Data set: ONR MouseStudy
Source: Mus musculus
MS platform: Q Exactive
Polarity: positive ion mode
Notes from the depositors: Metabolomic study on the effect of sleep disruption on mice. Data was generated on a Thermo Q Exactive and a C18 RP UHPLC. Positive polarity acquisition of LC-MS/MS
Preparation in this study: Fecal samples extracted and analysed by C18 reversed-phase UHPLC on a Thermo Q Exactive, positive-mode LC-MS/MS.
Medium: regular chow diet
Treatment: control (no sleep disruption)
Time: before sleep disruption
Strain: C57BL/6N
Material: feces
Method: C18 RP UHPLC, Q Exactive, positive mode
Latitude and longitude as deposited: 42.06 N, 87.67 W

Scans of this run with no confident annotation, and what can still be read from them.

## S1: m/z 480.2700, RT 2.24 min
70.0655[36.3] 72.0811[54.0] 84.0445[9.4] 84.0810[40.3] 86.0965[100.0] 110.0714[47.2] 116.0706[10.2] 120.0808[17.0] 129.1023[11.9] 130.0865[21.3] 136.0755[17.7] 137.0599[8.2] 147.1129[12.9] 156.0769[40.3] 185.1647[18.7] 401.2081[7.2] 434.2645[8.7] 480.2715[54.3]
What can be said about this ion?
By mass alone: 120.0808 C8H10N+, 116.0706 C5H10NO2+, 86.0965 C5H12N+, 84.0810 C5H10N+, 84.0445 C4H6NO+, 72.0811 C4H10N+, 70.0655 C4H8N+. Often a marker: 120.0808 (phenylalanine immonium), 86.0965 (leucine or isoleucine immonium), 84.0810 (lysine or pipecolate immonium); isomers are possible. Ranked ion formulas (unconfirmed): C24H38N3O7+ (score 0.40, explains 100%). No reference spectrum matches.

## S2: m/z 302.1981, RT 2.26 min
70.0653[10.1][C4H8N+] 72.0811[7.7][C4H10N+] 84.0809[19.5][C5H10N+] 86.0966[100.0][C5H12N+] 87.0999[6.9] 95.0858[5.5][C7H11+] 107.0492[14.1][C7H7O+] 110.0712[13.3] 132.1019[14.0][C6H14NO2+] 143.1180[43.2] 171.1129[15.8] 189.1239[9.9] 238.1800[28.6][C14H24NO2+ (loss of CH2O2 + H2O)] 256.1908[88.8][C14H26NO3+ (loss of CH2O2)] 257.1943[16.2] 265.1780[6.6] 293.1732[8.8] 302.1955[31.4][C15H28NO5+ (precursor)]
What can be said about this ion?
C15H28NO5+; most likely C15H27NO5 as [M+H]+. No structure assigned. (p = 0.71)

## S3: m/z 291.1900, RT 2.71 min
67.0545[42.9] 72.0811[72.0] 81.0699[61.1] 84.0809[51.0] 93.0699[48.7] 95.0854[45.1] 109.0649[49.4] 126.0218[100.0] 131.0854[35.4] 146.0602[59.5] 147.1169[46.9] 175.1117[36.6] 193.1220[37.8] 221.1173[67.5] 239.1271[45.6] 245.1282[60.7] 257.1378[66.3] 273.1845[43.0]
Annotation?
By mass alone: 147.1169 C11H15+, 131.0854 C10H11+, 95.0854 C7H11+, 93.0699 C7H9+, 84.0809 C5H10N+, 81.0699 C6H9+, 72.0811 C4H10N+, 67.0545 C5H7+. Often a marker: 84.0809 (lysine or pipecolate immonium); isomers are possible. No confident formula. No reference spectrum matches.

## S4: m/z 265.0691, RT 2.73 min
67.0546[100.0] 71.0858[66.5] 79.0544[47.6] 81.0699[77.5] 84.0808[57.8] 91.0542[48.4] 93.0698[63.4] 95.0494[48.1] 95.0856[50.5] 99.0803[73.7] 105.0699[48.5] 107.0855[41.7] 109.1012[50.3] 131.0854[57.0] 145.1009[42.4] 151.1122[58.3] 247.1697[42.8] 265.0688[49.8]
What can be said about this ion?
Composition C12H10N4NaO2+; not identified further. This ion alone may not settle the call.

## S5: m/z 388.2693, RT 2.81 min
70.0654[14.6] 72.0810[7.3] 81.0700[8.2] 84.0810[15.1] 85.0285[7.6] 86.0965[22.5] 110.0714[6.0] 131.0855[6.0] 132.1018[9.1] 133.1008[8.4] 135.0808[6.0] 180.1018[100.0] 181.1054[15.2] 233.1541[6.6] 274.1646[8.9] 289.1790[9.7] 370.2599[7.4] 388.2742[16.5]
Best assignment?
Ranked ion formulas (unconfirmed): C20H38NO6+ (score 0.87, explains 87%). Top candidate: [M+H]+ of C20H37NO6. Under C20H38NO6+: fragments: 370.2599 C20H36NO5+, 289.1790 C18H25O3+, 274.1646 C13H24NO5+, 180.1018 C10H14NO2+, 135.0808 C9H11O+, 132.1018 C6H14NO2+, 131.0855 C10H11+, 86.0965 C5H12N+, 85.0285 C4H5O2+, 84.0810 C5H10N+, 81.0700 C6H9+, 72.0810 C4H10N+, 70.0654 C4H8N+. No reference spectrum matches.

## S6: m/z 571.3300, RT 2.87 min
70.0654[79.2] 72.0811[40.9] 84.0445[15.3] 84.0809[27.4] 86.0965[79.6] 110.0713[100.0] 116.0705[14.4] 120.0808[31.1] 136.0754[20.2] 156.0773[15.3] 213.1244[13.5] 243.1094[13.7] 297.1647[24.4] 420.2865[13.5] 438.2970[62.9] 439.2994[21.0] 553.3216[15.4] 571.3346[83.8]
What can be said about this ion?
Precursor loses H2O to 553.3216. By mass alone: 120.0808 C8H10N+, 116.0705 C5H10NO2+, 86.0965 C5H12N+, 84.0809 C5H10N+, 84.0445 C4H6NO+, 72.0811 C4H10N+, 70.0654 C4H8N+. Often a marker: 120.0808 (phenylalanine immonium), 86.0965 (leucine or isoleucine immonium), 84.0809 (lysine or pipecolate immonium); isomers are possible. Ranked ion formulas (unconfirmed): C31H47N4O4S+ (score 0.09, explains 100%). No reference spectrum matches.

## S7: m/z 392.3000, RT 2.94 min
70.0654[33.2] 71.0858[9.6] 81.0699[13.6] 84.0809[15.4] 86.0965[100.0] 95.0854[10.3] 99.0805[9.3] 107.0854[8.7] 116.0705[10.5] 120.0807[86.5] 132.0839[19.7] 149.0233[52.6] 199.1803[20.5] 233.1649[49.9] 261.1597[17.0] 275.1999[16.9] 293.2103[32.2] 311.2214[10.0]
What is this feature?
By mass alone: 120.0807 C8H10N+, 116.0705 C5H10NO2+, 107.0854 C8H11+, 95.0854 C7H11+, 86.0965 C5H12N+, 84.0809 C5H10N+, 81.0699 C6H9+, 71.0858 C5H11+, 70.0654 C4H8N+. Often a marker: 120.0807 (phenylalanine immonium), 86.0965 (leucine or isoleucine immonium), 84.0809 (lysine or pipecolate immonium); isomers are possible. No confident formula. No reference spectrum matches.

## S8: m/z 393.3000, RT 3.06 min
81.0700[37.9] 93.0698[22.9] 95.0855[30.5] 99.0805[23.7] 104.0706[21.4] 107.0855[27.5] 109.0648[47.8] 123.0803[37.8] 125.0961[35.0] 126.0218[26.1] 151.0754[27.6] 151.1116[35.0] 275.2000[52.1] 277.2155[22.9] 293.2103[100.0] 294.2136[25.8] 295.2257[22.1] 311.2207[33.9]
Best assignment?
By mass alone: 107.0855 C8H11+, 104.0706 C4H10NO2+, 95.0855 C7H11+, 93.0698 C7H9+, 81.0700 C6H9+. No confident formula. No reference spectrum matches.
